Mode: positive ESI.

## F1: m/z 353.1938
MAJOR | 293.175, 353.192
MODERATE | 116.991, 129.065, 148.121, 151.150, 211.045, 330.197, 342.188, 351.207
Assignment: Ion formula probably C17H30NaO6+. This scan alone may not settle the call. Elutes at 342 s.

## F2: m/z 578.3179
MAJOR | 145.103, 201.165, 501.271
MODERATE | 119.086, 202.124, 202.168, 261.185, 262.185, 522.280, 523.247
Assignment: Ion formula probably C27H48NO12+. This scan alone may not settle the call. Elutes at 342 s.

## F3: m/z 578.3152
MAJOR | 201.163 [C15H21+], 202.168, 261.182, 501.266 [C25H41O10+]
MODERATE | 133.098, 135.116 [C10H15+], 159.117, 274.285, 382.230, 502.270
Assignment: Ion formula probably C27H48NO12+. This scan alone may not settle the call. Elutes at 343 s.

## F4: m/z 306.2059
MAJOR | 229.148, 244.169 [C16H22NO+], 306.206 [C18H28NO3+ precursor]
MODERATE | 79.056, 143.084 [C11H11+], 188.118 [C13H16O+•], 214.119, 225.184 [C14H25O2+], 245.170, 258.861
Assignment: Likely formula C18H27NO3 ([M+H]+, ion C18H28NO3+). This scan alone may not settle the call. Elutes at 343 s.
Structure candidates for C18H27NO3 [M+H]+, most likely first: 42% Droxypropine, CCC(=O)C1(c2ccccc2)CCN(CCOCCO)CC1; 58% other

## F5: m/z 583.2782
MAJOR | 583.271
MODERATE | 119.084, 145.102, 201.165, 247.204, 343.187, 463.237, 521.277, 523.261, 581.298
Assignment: Unassigned. Elutes at 344 s.

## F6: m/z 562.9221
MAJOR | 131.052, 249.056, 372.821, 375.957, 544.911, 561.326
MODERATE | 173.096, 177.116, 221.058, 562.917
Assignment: Neutral losses: H2O to 544.911. Elutes at 346 s.

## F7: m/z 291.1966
MAJOR | 249.183 [C16H25O2+], 291.196 [C18H27O3+ precursor]
MODERATE | 107.069 [C4H11O3+], 179.069 [C10H11O3+], 219.136, 233.115, 233.154, 236.095, 248.766, 250.189
Assignment: The ion is C18H27O3+. This scan alone may not settle the call. Elutes at 346 s.
Structure candidates for C18H26O3 [M+H]+, most likely first: 21% Octinoxate, CCCCC(CC)COC(=O)C=Cc1ccc(OC)cc1; 79% other

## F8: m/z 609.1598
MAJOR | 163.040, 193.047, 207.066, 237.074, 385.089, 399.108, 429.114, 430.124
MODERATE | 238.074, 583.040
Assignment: The ion is C31H29O13+. This scan alone may not settle the call. Elutes at 346 s.

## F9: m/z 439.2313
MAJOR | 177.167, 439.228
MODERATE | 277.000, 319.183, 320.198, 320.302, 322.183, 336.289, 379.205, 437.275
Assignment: Ion formula probably C21H36NaO8+. This scan alone may not settle the call. Elutes at 347 s.

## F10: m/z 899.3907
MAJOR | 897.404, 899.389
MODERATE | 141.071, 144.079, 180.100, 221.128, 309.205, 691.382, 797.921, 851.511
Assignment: Ion formula probably C41H64NaO20+. This scan alone may not settle the call. Elutes at 348 s.

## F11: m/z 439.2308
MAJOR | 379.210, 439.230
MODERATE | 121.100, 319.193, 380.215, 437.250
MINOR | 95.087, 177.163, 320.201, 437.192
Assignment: Ion formula probably C21H36NaO8+. This scan alone may not settle the call. Elutes at 348 s.

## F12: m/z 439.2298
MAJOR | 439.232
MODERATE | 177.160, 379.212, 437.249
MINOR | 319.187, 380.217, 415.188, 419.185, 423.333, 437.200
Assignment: Unknown. Elutes at 349 s.

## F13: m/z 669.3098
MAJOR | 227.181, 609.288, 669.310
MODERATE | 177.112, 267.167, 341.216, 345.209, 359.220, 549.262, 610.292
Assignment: Ion formula probably C31H50NaO14+. This scan alone may not settle the call. Elutes at 350 s.

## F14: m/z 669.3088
MAJOR | 669.309 [C31H50NaO14+ precursor]
MODERATE | 129.070 [C10H9+], 227.178 [C17H23+], 609.289 [C31H45O12+], 610.294, 667.331
MINOR | 133.082, 195.127, 287.206, 549.273
Assignment: Ion formula probably C31H50NaO14+. This scan alone may not settle the call. Elutes at 351 s.

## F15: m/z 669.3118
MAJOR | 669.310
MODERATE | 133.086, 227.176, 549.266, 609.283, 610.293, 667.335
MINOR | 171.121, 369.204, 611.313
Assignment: Ion formula probably C31H50NaO14+. This scan alone may not settle the call. Elutes at 352 s.

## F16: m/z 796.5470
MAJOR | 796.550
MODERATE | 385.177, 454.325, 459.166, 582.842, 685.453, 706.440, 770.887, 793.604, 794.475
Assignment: Ion formula probably C42H80NNaO9P+. Another ion of the same compound would help confirm this. Elutes at 353 s.

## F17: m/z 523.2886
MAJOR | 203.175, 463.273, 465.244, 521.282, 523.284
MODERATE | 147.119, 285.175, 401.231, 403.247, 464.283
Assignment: Ion formula probably C26H44NaO9+. This scan alone may not settle the call. Elutes at 353 s.

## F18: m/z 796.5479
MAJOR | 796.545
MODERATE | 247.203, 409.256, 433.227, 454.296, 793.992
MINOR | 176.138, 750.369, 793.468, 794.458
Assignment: Ion formula probably C42H80NNaO9P+. Another ion of the same compound would help confirm this. Elutes at 354 s.

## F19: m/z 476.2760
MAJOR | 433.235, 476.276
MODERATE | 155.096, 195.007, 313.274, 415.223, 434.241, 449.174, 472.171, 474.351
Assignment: The ion is C21H44NNaO7P+. This scan alone may not settle the call. Elutes at 355 s.

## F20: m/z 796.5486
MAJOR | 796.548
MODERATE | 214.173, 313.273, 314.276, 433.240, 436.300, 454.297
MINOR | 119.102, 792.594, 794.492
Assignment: Ion formula probably C44H79NO9P+. Elutes at 355 s.

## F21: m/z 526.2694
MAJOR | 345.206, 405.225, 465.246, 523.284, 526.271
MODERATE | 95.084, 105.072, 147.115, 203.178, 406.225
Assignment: No annotation. Elutes at 356 s.

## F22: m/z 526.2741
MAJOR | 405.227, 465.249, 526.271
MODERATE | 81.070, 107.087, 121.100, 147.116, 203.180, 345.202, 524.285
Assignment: Fragments with one fitting formula: 147.116 C11H15+, 121.100 C9H13+. Elutes at 357 s.

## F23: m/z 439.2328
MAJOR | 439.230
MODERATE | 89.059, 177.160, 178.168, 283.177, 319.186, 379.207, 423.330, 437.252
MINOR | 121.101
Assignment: Fragments with one fitting formula: 121.101 C9H13+, 89.059 C4H9O2+. Possible markers: 89.059 (polyethylene glycol unit). Elutes at 360 s.

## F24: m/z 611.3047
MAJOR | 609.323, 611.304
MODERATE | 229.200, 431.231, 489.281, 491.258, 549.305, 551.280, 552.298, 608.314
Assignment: Ion formula probably C29H48NaO12+. This scan alone may not settle the call. Elutes at 361 s.

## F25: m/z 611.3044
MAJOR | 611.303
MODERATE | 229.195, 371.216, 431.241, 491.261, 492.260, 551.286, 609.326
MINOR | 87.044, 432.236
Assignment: Ion formula probably C29H48NaO12+. This scan alone may not settle the call. Elutes at 363 s.

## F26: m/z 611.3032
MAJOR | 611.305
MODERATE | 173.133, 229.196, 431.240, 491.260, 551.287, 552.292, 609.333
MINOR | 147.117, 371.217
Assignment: Neutral losses: C6H12O6 to 431.240. Fragments with one fitting formula: 147.117 C11H15+. Elutes at 364 s.

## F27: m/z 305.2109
MAJOR | 263.201 [C17H27O2+], 305.212 [C19H29O3+ precursor]
MODERATE | 89.060, 203.118, 203.147, 217.159 [C15H21O+], 219.179, 235.169 [C15H23O2+], 236.175, 264.210
Assignment: Likely formula C19H28O3 ([M+H]+, ion C19H29O3+). This scan alone may not settle the call. Elutes at 364 s.

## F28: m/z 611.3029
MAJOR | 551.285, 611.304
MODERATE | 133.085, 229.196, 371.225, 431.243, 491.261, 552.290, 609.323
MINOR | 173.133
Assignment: Ion formula probably C29H48NaO12+. Elutes at 365 s.

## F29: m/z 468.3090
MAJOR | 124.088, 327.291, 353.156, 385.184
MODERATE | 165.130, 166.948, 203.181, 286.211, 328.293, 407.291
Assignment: Ion formula probably C22H47NO7P+. Elutes at 365 s.

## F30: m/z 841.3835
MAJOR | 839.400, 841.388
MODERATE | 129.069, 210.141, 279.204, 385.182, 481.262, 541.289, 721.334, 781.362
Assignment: Neutral losses: C2H4O2 to 781.362. Fragments with one fitting formula: 129.069 C10H9+. Elutes at 365 s.

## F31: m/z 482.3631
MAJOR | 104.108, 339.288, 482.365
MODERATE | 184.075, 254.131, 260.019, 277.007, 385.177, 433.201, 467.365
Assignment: Not annotated. Elutes at 366 s.

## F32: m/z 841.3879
MAJOR | 781.357, 782.361 [C40H51N6NaO9+•], 839.398, 841.381 [C41H54N8NaO10+ precursor]
MODERATE | 279.212 [C10H27N6O3+], 421.227, 502.296, 661.331, 721.349 [C35H50N6NaO9+], 838.405
Assignment: Ion formula probably C41H54N8NaO10+. This scan alone may not settle the call. Elutes at 366 s.

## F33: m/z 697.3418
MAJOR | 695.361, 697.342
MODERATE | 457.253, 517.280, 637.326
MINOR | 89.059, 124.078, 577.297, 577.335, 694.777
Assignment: Fragments with one fitting formula: 89.059 C4H9O2+. Elutes at 368 s.

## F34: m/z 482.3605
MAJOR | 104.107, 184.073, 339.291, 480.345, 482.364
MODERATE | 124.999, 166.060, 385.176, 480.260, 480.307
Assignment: Fragments with one fitting formula: 104.107 C5H14NO+. Possible markers: 104.107 (choline). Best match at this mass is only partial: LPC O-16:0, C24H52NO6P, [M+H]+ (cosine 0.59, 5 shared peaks). Elutes at 368 s.

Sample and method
Source: Homo sapiens
Mass spectrometer: maXis
Study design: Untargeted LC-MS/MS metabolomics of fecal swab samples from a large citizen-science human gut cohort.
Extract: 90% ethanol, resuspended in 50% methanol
Clinical group: unhealthy (not otherwise specified)
Material: feces
Dataset: AmericanGut3K dataset
Keywords: Fecal
